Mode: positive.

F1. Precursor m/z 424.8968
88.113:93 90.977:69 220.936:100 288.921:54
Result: Reads as inorganic or metal-containing ion. The spectrum may be mixed. RT 1409 s. CE 25.

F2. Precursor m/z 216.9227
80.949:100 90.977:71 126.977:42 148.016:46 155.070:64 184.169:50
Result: Probably not a sample metabolite as such: salt cluster ion, C2H2O4ClNa4+. This scan alone may not settle the call. The spectrum may be mixed. RT 1408 s. CE 25.

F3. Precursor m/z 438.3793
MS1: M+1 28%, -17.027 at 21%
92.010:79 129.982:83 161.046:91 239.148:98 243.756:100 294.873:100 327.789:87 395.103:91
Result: Tentative composition C23H52NO6+. This scan alone may not settle the call. RT 1414 s. CE 25.

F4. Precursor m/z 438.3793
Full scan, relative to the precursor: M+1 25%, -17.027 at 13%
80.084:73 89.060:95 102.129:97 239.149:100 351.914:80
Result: Tentative composition C23H52NO6+. This scan alone may not settle the call. RT 1405 s. CE 25.
Peak formulas, by exact mass: 239.149 C10H23O6+

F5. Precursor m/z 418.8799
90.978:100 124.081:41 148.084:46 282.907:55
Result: Reads as inorganic or metal-containing ion. This scan alone may not settle the call. RT 1406 s. CE 25.

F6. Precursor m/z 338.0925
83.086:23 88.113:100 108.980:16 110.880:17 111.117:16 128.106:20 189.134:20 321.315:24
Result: Fragments with one fitting formula: 111.117 C8H15+, 88.113 C5H14N+, 83.086 C6H11+. Candidate ion formulas, none certain: C16H15F3N3S+, score 0.84. If right, neutral C16H14F3N3S, [M+H]+. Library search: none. The spectrum may be mixed. RT 1412 s. CE 25.

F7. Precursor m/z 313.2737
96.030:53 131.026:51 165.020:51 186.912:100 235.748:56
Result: Tentative composition C19H37O3+. This scan alone may not settle the call. Some main peaks are unassigned, so the spectrum may be mixed. The spectrum may be mixed. RT 1406 s. CE 25.

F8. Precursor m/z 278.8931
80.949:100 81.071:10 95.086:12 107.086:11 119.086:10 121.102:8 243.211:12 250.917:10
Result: Formula: undetermined. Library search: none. The spectrum may be mixed. RT 1413 s. CE 25.

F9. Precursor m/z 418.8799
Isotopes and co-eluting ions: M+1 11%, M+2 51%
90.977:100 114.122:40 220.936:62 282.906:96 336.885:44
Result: Reads as inorganic or metal-containing ion. RT 1415 s. CE 25.

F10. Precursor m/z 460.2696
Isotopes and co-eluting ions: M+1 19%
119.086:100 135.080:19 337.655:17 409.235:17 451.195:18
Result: Fragments with one fitting formula: 119.086 C9H11+. Candidate ion formulas, none certain: C18H44N3O6P2+, score 0.18. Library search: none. RT 1414 s. CE 25.

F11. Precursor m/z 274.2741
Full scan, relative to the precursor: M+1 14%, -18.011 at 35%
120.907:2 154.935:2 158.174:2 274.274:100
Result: Tentative composition C16H36NO2+. RT 1407 s. CE 25.

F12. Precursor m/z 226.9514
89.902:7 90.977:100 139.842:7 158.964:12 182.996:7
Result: Reads as inorganic or metal-containing ion. RT 1409 s. CE 25.

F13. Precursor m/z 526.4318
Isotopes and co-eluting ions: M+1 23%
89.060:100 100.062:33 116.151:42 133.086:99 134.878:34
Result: Tentative composition C27H60NO8+. RT 1414 s. CE 25.
Possible structures for C27H56O8 [M+NH4]+ (probability): CCCCCCCCCCCCCOCCOCCOCCOCCOCCOCCOCCO: 7%; CCCCCCCOCCOCCOCCOCCOCCOCCOCCOCCCCCC: 3%; not listed: 90%

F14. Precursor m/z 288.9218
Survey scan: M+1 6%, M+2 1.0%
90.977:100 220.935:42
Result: Reads as inorganic or metal-containing ion. RT 1414 s. CE 25.

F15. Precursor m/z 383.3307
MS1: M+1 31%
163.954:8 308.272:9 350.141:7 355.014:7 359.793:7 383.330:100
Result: Tentative composition C27H43O+. This scan alone may not settle the call. RT 1412 s. CE 25.

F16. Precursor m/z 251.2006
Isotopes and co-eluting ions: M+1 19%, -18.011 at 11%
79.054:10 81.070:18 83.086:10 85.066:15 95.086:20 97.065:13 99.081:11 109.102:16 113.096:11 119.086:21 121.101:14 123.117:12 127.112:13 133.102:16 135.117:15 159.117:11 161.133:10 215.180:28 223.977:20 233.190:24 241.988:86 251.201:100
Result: Ion formula C16H27O2+; adduct and structure open. RT 1409 s. CE 25.
Peak formulas, by exact mass: 79.054 C6H7+; 81.070 C6H9+; 83.086 C6H11+; 85.066 C5H9O+; 95.086 C7H11+; 97.065 C6H9O+; 99.081 C6H11O+; 109.102 C8H13+; 113.096 C7H13O+; 119.086 C9H11+; 121.101 C9H13+; 123.117 C9H15+; 127.112 C8H15O+; 133.102 C10H13+; 135.117 C10H15+; 161.133 C12H17+; 215.180 C16H23+; 251.201 C16H27O2+ (precursor)

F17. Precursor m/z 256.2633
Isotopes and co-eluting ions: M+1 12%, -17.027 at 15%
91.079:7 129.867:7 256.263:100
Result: Tentative composition C16H34NO+. This ion alone may not settle the call. RT 1414 s. CE 25.

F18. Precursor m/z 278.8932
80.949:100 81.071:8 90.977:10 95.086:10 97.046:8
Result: Reads as inorganic or metal-containing ion. This scan alone may not settle the call. The spectrum may be mixed. RT 1405 s. CE 25.

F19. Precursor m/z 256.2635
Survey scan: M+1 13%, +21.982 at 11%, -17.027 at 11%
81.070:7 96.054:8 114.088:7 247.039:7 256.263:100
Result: Tentative composition C16H34NO+. This scan alone may not settle the call. RT 1406 s. CE 25.

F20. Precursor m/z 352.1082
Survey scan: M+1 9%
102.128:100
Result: Fragments with one fitting formula: 102.128 C6H16N+. Candidate ion formulas, none certain: C9H22NO13+, score 0.35. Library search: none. RT 1415 s. CE 25.

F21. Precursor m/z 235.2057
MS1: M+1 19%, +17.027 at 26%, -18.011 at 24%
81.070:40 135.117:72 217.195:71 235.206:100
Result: Ion formula C16H27O+; adduct and structure open. This scan alone may not settle the call. RT 1408 s. CE 25.
Peak formulas, by exact mass: 81.070 C6H9+; 135.117 C10H15+; 235.206 C16H27O+ (precursor)
Possible structures for C16H26O [M+H]+ (probability): C=C1C2CC(CC2C2CCCC(O)C2)C1(C)C: 18%; tetracyclo[7.5.2.02,7.010,14]hexadecan-16-ol, OC1CC2C3CCCCC3CC1C1CCCC12: 4%; 4-(1-adamantyl)cyclohexan-1-ol, OC1CCC(C23CC4CC(CC(C4)C2)C3)CC1: 4%; not listed: 74%

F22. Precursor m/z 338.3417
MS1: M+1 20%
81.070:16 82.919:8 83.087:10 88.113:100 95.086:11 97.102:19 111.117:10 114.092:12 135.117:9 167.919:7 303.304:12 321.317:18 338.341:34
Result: Probably FA 22:1 amide, C22H43NO, as [M+H]+. RT 1410 s. CE 25.
Peak formulas, by exact mass: 81.070 C6H9+; 83.087 C6H11+; 88.113 C5H14N+; 95.086 C7H11+; 97.102 C7H13+; 111.117 C8H15+; 114.092 C6H12NO+; 135.117 C10H15+; 321.317 C22H41O+; 338.341 C22H44NO+ (precursor)

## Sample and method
Instrument: Thermo Q Exactive Orbitrap
This injection: run type: pooled QC; method: positive ion mode; material: Renal cancer cells (RCC4); sample source: Renal cancer cells (RCC4) Factor Value[Ion; chromatography: Reversed phase; ACQUITY UPLC CSH C18 (150 x 2.1mm,1.7um)
Data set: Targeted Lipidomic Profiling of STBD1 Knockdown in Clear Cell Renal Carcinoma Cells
